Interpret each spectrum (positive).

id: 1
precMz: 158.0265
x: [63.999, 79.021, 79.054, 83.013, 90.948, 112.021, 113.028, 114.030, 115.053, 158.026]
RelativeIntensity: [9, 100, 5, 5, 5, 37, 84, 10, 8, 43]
ann: [null, null, "C6H7+ (HNO2S lost)", "C4H3O2+ (C2H5NS lost)", null, "C5H6NS+ (CH2O2 lost)", null, null, null, "C6H8NO2S+ precursor"]
ID: Likely formula C6H7NO2S ([M+H]+, ion C6H8NO2S+). (p = 0.91). Retention time: 0.5 min.

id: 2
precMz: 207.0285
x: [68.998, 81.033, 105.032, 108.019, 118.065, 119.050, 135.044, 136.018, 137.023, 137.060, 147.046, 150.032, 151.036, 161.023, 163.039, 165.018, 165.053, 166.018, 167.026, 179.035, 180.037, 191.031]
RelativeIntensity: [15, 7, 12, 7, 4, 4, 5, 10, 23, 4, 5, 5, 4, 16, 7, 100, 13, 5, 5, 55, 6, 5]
ann: ["C3HO2+", null, "C7H5O+", null, null, null, "C8H7O2+ (C2O3 lost)", null, "C7H5O3+ (C3H2O2 lost)", null, null, null, null, "C9H5O3+ (CH2O2 lost)", "C9H7O3+ (CO2 lost)", "C8H5O4+ (C2H2O lost)", null, null, null, null, null, null]
ID: Ion formula probably C10H7O5+. This spectrum alone may not be enough to confirm it. (p = 0.81). Retention time: 0.9 min.
Structure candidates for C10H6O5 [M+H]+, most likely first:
2,5,7-Trihydroxy-1,4-naphthoquinone, O=C1C(O)=CC(=O)c2c(O)cc(O)cc21: 0.11
5,8-dihydroxynaphthalene-1,2,4-trione, O=C1CC(=O)c2c(O)ccc(O)c2C1=O: 0.10
4,6,8-trihydroxynaphthalene-1,2-dione, O=C1C=C(O)c2cc(O)cc(O)c2C1=O: 0.07
something else: 0.72

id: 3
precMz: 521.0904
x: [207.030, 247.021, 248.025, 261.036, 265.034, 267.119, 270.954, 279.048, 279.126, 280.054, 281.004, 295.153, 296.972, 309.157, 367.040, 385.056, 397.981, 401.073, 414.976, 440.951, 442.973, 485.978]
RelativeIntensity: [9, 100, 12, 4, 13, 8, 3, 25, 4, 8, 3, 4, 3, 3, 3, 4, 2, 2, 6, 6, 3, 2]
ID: Candidate ion formulas, none certain: C19H25N2O11S2+, score 0.30. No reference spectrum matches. Retention time: 0.5 min.

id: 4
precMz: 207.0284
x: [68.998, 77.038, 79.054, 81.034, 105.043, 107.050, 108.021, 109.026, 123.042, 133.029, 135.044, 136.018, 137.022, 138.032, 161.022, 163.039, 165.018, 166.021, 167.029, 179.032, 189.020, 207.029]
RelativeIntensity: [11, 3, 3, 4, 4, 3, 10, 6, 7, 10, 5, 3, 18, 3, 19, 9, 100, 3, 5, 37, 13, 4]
ann: ["C3HO2+", null, null, null, null, null, null, null, null, "C8H5O2+ (C2H2O3 lost)", "C8H7O2+ (C2O3 lost)", null, null, null, null, "C9H7O3+ (CO2 lost)", "C8H5O4+ (C2H2O lost)", null, null, "C9H7O4+ (CO lost)", null, "C10H7O5+ precursor"]
ID: Ion formula probably C10H7O5+. This spectrum alone may not be enough to confirm it. (p = 0.83). Retention time: 1.5 min.
Structure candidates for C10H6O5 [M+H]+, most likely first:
2,5,7-Trihydroxy-1,4-naphthoquinone, O=C1C(O)=CC(=O)c2c(O)cc(O)cc21: 0.11
5,8-dihydroxynaphthalene-1,2,4-trione, O=C1CC(=O)c2c(O)ccc(O)c2C1=O: 0.10
4,6,8-trihydroxynaphthalene-1,2-dione, O=C1C=C(O)c2cc(O)cc(O)c2C1=O: 0.07
something else: 0.72

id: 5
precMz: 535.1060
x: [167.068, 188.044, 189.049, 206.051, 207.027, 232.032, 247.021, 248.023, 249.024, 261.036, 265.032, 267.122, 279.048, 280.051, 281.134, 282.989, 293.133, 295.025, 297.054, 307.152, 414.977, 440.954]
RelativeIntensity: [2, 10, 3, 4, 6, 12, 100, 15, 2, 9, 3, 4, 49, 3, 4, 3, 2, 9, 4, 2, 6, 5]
ann: [null, "C9H9NaO3+•", null, null, "C10H7O5+", null, "C10H8NaO6+", null, null, "C11H10NaO6+", null, null, "C13H11O7+", null, null, null, null, "C7H12NaO11+", null, null, null, null]
ID: Ion formula probably C22H24NaO14+. (p = 0.72). Retention time: 0.7 min.

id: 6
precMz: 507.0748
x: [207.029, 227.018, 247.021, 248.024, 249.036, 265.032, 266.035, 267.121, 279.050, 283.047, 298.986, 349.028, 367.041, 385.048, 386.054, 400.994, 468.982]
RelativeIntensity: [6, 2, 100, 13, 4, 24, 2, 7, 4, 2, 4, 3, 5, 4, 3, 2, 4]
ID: Candidate ion formulas, none certain: C18H23N2O11S2+, score 0.16. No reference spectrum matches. Retention time: 0.5 min.

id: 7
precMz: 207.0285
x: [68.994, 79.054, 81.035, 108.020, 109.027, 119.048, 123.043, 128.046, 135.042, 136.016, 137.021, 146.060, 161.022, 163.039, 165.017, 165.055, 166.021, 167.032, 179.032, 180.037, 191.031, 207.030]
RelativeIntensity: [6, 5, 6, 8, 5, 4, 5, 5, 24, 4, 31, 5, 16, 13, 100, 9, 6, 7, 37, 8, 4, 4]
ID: The ion is C10H7O5+. Another ion of the same compound would help confirm this. Retention time: 0.5 min.

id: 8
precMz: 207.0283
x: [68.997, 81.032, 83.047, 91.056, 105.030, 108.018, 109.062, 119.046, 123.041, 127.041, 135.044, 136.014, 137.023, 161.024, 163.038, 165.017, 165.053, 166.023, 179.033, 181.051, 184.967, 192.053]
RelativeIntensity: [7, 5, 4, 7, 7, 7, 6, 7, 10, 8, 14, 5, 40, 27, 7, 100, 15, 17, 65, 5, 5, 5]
ann: ["C3HO2+", null, null, null, null, null, null, null, null, null, "C8H7O2+ (C2O3 lost)", null, "C7H5O3+ (C3H2O2 lost)", null, "C9H7O3+ (CO2 lost)", "C8H5O4+ (C2H2O lost)", null, null, "C9H7O4+ (CO lost)", null, null, null]
ID: Ion formula probably C10H7O5+. This spectrum alone may not be enough to confirm it. (p = 0.80). Retention time: 1.0 min.
Structure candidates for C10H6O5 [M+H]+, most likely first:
2,5,7-Trihydroxy-1,4-naphthoquinone, O=C1C(O)=CC(=O)c2c(O)cc(O)cc21: 0.11
5,8-dihydroxynaphthalene-1,2,4-trione, O=C1CC(=O)c2c(O)ccc(O)c2C1=O: 0.10
4,6,8-trihydroxynaphthalene-1,2-dione, O=C1C=C(O)c2cc(O)cc(O)c2C1=O: 0.07
something else: 0.72

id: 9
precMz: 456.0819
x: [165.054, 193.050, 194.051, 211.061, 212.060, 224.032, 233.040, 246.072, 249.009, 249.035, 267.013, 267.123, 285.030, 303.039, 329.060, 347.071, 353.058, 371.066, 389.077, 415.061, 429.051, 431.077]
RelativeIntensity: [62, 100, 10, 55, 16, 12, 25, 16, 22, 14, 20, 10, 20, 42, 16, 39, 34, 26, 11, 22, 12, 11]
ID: Formula: undetermined. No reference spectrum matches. Retention time: 1.2 min.

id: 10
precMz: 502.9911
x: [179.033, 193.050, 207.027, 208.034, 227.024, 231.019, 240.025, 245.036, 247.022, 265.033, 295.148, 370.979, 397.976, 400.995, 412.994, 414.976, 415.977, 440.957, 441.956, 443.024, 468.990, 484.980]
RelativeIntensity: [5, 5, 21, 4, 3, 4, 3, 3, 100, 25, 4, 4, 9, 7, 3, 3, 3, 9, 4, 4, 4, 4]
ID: Formula: undetermined. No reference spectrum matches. Retention time: 1.3 min.

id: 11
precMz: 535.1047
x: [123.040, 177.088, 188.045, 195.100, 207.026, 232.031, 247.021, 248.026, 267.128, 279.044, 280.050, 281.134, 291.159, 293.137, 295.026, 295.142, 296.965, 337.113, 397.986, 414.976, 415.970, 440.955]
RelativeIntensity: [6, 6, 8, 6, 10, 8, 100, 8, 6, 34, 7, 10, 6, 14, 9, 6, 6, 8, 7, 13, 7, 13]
ann: [null, "C9H14NaO2+", null, null, "C8H8NaO5+", null, "C10H8NaO6+", null, null, null, null, null, null, "C16H21O5+", "C7H12NaO11+", null, null, null, null, null, null, null]
ID: Ion formula probably C22H24NaO14+. (p = 0.72). Retention time: 0.5 min.

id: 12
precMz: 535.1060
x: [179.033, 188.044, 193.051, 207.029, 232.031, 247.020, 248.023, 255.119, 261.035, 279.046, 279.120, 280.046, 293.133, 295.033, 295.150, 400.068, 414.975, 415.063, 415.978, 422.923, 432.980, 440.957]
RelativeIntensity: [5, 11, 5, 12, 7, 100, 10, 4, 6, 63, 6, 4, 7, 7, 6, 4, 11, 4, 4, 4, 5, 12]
ann: ["C9H7O4+", "C9H9NaO3+•", null, null, null, "C10H8NaO6+", null, null, "C11H10NaO6+", "C11H12NaO7+", null, null, null, null, null, null, null, null, null, null, null, null]
ID: Ion formula probably C22H24NaO14+. (p = 0.72). Retention time: 0.6 min.

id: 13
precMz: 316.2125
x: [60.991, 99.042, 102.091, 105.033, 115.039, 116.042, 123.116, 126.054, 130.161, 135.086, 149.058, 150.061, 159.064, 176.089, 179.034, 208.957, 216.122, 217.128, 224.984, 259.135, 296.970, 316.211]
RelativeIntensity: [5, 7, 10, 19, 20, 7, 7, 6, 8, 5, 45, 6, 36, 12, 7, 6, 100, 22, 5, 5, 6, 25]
ann: ["CHO3+", null, "C5H12NO+", "C7H5O+", "C5H7O3+", null, "C9H15+", "C6H8NO2+", null, null, "C9H9O2+", null, "C7H11O4+", null, null, null, "C10H18NO4+", null, null, null, null, "C16H30NO5+ precursor"]
ID: Tentatively COC(=O)CCC(=O)OCCN1C(C)(C)CC(O)CC1(C)C (C16H29NO5, [M+H]+). Class: Fatty Acyls. This scan alone may not settle the call. (p = 0.67). Retention time: 1.5 min.
Structure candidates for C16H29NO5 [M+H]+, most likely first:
COC(=O)CCC(=O)OCCN1C(C)(C)CC(O)CC1(C)C: 0.67
C=C(CC(=O)OC)OOCCN1C(C)(C)CC(O)CC1(C)C: 0.03
something else: 0.30

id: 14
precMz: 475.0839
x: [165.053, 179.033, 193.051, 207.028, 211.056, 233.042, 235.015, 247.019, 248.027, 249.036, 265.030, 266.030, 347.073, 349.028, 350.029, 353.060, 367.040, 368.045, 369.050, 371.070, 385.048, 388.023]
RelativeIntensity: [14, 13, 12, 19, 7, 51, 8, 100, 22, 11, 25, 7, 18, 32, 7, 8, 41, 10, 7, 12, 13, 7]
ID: Candidate ion formulas, none certain: C18H23N2O9S2+, score 0.12. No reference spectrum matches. Retention time: 1.4 min.

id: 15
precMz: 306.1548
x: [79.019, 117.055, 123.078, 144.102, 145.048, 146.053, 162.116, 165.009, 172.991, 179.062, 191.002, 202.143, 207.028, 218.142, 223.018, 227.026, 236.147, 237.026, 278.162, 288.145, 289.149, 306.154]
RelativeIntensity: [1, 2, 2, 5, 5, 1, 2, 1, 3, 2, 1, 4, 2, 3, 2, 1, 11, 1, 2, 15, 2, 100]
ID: Mass differences fit C6H10O5 to 144.102. Fragments with one fitting formula: 144.102 C7H14NO2+. Formula: undetermined. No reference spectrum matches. Retention time: 0.4 min.

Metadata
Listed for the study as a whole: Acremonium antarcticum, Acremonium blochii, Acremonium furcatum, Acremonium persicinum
Acquired on: impact HD
Preparation in this study: Fungi grown on Cheerios-based medium, extracted, analysed by LC-MS/MS on a Bruker impact HD QTOF.
This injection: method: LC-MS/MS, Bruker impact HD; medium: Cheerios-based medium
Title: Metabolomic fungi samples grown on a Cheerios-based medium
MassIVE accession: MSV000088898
